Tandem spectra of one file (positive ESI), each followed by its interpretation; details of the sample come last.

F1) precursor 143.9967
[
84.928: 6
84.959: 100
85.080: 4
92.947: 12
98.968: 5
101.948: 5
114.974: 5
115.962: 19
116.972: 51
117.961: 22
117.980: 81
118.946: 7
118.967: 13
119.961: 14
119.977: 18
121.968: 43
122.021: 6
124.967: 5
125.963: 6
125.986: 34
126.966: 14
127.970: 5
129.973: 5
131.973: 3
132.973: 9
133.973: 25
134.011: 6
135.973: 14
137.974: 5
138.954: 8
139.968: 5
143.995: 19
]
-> Likely inorganic or metal-containing ion. Estimated probability 0.80. Observed at 14.7 min.

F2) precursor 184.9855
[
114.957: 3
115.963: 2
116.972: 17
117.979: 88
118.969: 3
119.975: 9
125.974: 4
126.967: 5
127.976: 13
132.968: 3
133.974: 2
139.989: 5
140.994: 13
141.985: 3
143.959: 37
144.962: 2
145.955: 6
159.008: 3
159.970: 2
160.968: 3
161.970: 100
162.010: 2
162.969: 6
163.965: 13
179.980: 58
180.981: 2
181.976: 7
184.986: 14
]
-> Likely inorganic or metal-containing ion. Estimated probability 0.80. Observed at 14.7 min.

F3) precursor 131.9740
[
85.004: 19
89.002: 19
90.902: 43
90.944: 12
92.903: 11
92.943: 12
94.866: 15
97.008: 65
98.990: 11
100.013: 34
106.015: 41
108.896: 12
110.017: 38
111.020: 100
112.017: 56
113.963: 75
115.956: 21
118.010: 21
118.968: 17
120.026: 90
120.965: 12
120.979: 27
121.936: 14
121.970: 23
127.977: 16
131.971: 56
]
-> Likely inorganic or metal-containing ion. A better scan would help confirm this. Estimated probability 0.78. Observed at 14.7 min.

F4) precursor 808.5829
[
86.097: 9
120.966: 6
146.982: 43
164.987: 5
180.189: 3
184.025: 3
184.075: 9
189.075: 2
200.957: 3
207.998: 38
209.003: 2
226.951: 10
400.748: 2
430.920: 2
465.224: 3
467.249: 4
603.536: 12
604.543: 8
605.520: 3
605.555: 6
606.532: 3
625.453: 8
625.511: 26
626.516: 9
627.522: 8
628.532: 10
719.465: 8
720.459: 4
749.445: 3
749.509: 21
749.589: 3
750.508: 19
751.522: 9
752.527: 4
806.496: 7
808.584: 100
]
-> Best ion formula, uncertain: C44H84NNaO8P+. Class: Glycerophospholipids. Estimated probability 0.66. Observed at 14.6 min.
Fragment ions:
86.097: C5H12N+
146.982: C2H5NaO4P+
184.025: C7H6NO5+
184.075: C12H10NO+
189.075: C8H13O5+
467.249: C23H41NaO6P+
628.532: C40H70NO4+
749.509: C41H75NaO8P+ (C3H9N lost)
750.508: C40H74NNaO8P+ (C4H10 lost)
751.522: C41H77NaO8P+ (C3H7N lost)
808.584: C44H84NNaO8P+ (precursor)

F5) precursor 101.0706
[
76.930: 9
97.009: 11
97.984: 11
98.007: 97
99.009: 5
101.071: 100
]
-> Best ion formula, uncertain: C4H9N2O+. A better scan would help confirm this. Some main peaks are unassigned, so the spectrum may be mixed. Observed at 14.7 min.

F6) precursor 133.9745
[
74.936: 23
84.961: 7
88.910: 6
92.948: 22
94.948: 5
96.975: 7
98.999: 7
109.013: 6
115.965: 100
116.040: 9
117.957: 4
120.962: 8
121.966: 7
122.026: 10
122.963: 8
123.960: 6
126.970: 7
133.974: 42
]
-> Likely inorganic or metal-containing ion. A better scan would help confirm this. Estimated probability 0.77. Observed at 14.7 min.

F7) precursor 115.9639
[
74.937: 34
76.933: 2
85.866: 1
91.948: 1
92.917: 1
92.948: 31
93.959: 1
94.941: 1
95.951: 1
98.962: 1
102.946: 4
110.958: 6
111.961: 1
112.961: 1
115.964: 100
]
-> Likely inorganic or metal-containing ion. Estimated probability 0.80. Observed at 14.7 min.

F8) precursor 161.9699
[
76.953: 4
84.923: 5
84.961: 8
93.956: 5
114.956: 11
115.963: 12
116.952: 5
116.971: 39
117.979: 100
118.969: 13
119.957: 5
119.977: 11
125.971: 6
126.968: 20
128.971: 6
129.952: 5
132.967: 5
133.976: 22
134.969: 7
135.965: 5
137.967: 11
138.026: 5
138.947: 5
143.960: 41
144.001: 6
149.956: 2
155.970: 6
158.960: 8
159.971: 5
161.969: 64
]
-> Likely inorganic or metal-containing ion. Estimated probability 0.80. Observed at 14.7 min.

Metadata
Organism: Mus musculus
MS platform: maXis
Sample: blank or medium control
Dataset: CalTech murine model autism study
